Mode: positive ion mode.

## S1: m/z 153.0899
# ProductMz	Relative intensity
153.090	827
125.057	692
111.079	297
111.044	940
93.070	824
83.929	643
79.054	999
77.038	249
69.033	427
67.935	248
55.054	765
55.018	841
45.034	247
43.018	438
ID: Tentative composition C9H13O2+.
Peak formulas, by exact mass: 43.018 = C2H3O+ loss of C7H10O; 45.034 = C2H5O+ loss of C7H8O; 55.018 = C3H3O+ loss of C6H10O; 55.054 = C4H7+ loss of C5H6O2; 69.033 = C4H5O+ loss of C5H8O; 77.038 = C6H5+ loss of C3H8O2; 79.054 = C6H7+ loss of C3H6O2; 93.070 = C7H9+ loss of C2H4O2; 111.044 = C6H7O2+ loss of C3H6; 111.079 = C7H11O+ loss of C2H2O; 153.090 = C9H13O2+ precursor

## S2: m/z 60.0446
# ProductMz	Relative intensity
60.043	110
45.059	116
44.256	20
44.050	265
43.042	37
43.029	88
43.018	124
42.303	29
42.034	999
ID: Tentative composition C2H6NO+.
Peak formulas, by exact mass: 42.034 = C2H4N+ loss of H2O; 43.018 = C2H3O+ loss of NH3; 60.043 = C2H6NO+ precursor

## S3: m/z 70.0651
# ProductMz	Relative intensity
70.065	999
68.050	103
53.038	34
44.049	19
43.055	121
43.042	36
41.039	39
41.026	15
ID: Likely formula C4H7N ([M+H]+, ion C4H8N+).
Peak formulas, by exact mass: 41.039 = C3H5+ loss of CH3N; 43.055 = C3H7+ loss of HCN; 44.049 = C2H6N+ loss of C2H2; 53.038 = C4H5+ loss of NH3; 70.065 = C4H8N+ precursor

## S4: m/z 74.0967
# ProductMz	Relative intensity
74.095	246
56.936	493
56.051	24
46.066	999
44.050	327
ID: Tentative composition C4H12N+. May be an in-source fragment.
Peak formulas, by exact mass: 44.050 = C2H6N+ loss of C2H6; 46.066 = C2H8N+ loss of C2H4; 74.095 = C4H12N+ precursor

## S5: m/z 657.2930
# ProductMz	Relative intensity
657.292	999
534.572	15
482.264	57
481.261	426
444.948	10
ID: Likely formula C26H50O17 ([M+Na]+, ion C26H50NaO17+). Another ion of the same compound would help confirm this.
Peak formulas, by exact mass: 481.261 = C20H42NaO11+ loss of C6H8O6; 657.292 = C26H50NaO17+ precursor

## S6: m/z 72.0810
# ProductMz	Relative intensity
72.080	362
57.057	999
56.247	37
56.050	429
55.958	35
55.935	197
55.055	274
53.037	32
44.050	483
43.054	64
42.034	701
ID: Likely formula C4H9N ([M+H]+, ion C4H10N+).
Peak formulas, by exact mass: 42.034 = C2H4N+ loss of C2H6; 43.054 = C3H7+ loss of CH3N; 44.050 = C2H6N+ loss of C2H4; 55.055 = C4H7+ loss of NH3; 56.050 = C3H6N+ loss of CH4; 72.080 = C4H10N+ precursor

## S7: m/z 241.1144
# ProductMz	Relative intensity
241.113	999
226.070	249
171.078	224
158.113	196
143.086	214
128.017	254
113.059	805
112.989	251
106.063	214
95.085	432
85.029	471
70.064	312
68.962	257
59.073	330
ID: Fragments with one fitting formula: 85.029 C4H5O2+, 70.064 C4H8N+. Often a marker: 70.064 (proline immonium); isomers are possible.

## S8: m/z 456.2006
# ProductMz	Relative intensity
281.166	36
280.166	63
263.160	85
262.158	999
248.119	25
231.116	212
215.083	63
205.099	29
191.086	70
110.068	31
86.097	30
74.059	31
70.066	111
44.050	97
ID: Tentatively CNCCC=C1c2ccccc2CC(OC2OC(C(=O)O)C(O)C(O)C2O)c2ccccc21 or a related isomer (C25H29NO7, [M+H]+).
Chance of each structure for C25H29NO7 [M+H]+: CNCCC=C1c2ccccc2CC(OC2OC(C(=O)O)C(O)C(O)C2O)c2ccccc21 (0.63); CN(CCC=C1c2ccccc2CC(O)c2ccccc21)C1OC(C(=O)O)C(O)C(O)C1O (0.14); none of these (0.23)
Peak formulas, by exact mass: 44.050 = C2H6N+; 70.066 = C4H8N+; 191.086 = C15H11+; 231.116 = C18H15+; 262.158 = C19H20N+ loss of C6H10O7

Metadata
Species: Homo sapiens
Instrument: 6545 Q-TOF LC/MS
Title: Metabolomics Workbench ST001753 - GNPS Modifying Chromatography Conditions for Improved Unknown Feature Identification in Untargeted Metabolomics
Tags: GNPS
